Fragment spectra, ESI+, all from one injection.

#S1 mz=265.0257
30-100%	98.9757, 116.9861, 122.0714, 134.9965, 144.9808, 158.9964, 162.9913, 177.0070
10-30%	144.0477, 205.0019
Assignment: No annotation. Retention time: 17 s.

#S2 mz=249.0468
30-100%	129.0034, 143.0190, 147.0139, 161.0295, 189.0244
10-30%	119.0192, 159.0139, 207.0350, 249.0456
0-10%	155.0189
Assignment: No annotation. Retention time: 19 s.

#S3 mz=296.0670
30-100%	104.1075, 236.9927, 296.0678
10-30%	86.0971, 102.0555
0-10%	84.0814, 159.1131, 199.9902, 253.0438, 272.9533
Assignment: [M+K]+ of C8H20NO6P, probably Glycero-3-phosphocholine, C[N+](C)(C)CCOP(=O)([O-])OCC(O)CO. Likely class: Glycerophospholipids. Retention time: 19 s.
Chance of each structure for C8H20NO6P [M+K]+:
  Glycero-3-phosphocholine, C[N+](C)(C)CCOP(=O)([O-])OCC(O)CO, p=82%
  not listed, p=18%
Fragment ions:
  296.0678: C8H20KNO6P+ (precursor)
  236.9927: C5H11KO6P+ (piece *CCOP(=O)([O-])OCC(O)CO)
  104.1075: C5H14NO+ choline
  102.0555: C4H8NO2+
  86.0971: C5H12N+
  84.0814: C5H10N+

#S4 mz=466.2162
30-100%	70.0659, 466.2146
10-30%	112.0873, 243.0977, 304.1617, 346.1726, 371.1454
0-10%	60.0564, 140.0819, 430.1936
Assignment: C17H32N5O10+; most likely C17H31N5O10 as [M+H]+. No structure assigned. Likely class: Carboxylic acids and derivatives. Retention time: 20 s.
Chance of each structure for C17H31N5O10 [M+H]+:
  N=C(N)NCCCC(NCC(=O)C(O)C(O)C(O)CO)C(=O)NC(CCC(=O)O)C(=O)O (in silico), p=10%
  NC(N)=NCCCC(NCC1(O)OCC(O)C(O)C1O)C(=O)NC(CCC(=O)O)C(=O)O (in silico), p=7%
  not listed, p=83%
Fragment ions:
  466.2146: C17H32N5O10+ (precursor)
  430.1936: C17H28N5O8+
  371.1454: C16H23N2O8+
  304.1617: C11H22N5O5+
  243.0977: C10H15N2O5+
  140.0819: C6H10N3O+
  112.0873: C5H10N3+
  70.0659: C4H8N+

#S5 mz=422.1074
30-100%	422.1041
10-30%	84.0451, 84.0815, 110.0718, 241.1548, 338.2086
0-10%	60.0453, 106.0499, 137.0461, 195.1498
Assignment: Small ions: 137.0461 C5H5N4O+, 110.0718 C5H8N3+, 106.0499 C3H8NO3+, 84.0815 C5H10N+, 84.0451 C4H6NO+. Commonly read as 110.0718 (histidine immonium), 84.0815 (lysine or pipecolate immonium), 84.0451 (glutamate or glutamine fragment), though other structures fit. Retention time: 21 s.

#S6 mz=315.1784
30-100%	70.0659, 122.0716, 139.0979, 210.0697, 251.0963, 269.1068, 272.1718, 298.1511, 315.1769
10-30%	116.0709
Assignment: Mass differences fit NH3 to 298.1511, HNCO to 272.1718. Small ions: 139.0979 C6H11N4+, 122.0716 C6H8N3+, 116.0709 C5H10NO2+, 70.0659 C4H8N+. Commonly read as 70.0659 (proline immonium), though other structures fit. Retention time: 27 s.

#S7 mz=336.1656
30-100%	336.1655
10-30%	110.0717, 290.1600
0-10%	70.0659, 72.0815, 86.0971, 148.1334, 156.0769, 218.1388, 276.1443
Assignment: Mass differences fit CH2O2 to 290.1600, C2H4O2 to 276.1443. Small ions: 156.0769 C6H10N3O2+, 148.1334 C7H18NO2+, 110.0717 C5H8N3+, 86.0971 C5H12N+, 72.0815 C4H10N+. Commonly read as 110.0717 (histidine immonium), 86.0971 (leucine or isoleucine immonium), though other structures fit. Retention time: 32 s.

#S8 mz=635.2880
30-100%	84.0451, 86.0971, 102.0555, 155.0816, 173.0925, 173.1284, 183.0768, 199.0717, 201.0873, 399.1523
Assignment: Small ions: 173.0925 C7H13N2O3+, 155.0816 C7H11N2O2+, 102.0555 C4H8NO2+, 86.0971 C5H12N+, 84.0451 C4H6NO+. Commonly read as 86.0971 (leucine or isoleucine immonium), 84.0451 (glutamate or glutamine fragment), though other structures fit. Retention time: 39 s.

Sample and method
Organism: Mus musculus
Instrument: Q Exactive
Sample metadata: genotype: ApoE knockout; material: feces; treatment: no spike-in
Dataset: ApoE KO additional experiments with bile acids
